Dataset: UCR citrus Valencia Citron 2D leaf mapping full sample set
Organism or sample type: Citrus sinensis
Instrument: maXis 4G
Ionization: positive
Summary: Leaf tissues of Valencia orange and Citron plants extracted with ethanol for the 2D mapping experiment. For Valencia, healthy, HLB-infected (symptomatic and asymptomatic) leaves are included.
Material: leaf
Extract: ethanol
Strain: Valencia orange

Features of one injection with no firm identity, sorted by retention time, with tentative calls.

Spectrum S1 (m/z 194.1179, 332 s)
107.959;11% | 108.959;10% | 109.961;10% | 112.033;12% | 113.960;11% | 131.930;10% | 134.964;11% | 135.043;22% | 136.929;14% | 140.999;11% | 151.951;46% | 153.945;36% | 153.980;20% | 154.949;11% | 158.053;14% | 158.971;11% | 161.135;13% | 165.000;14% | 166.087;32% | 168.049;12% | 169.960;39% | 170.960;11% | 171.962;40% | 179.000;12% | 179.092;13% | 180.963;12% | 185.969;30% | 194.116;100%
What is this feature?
Likely formula C11H15NO2 ([M+H]+, ion C11H16NO2+). Some main peaks are unassigned, so the spectrum may be mixed.

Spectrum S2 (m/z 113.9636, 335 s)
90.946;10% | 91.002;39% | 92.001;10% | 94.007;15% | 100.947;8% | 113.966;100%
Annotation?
Likely inorganic or metal-containing ion. This scan alone may not settle the call.

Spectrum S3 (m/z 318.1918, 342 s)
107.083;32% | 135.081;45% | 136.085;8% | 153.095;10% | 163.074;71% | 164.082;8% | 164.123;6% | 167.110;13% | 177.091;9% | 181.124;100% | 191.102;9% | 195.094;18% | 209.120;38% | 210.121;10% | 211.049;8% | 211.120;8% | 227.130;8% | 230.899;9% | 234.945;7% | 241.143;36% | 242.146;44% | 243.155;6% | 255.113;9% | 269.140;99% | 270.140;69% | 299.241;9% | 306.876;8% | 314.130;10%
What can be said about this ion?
Ion formula C15H28NO6+; adduct and structure open. This scan alone may not settle the call. Some main peaks are unassigned, so the spectrum may be mixed.
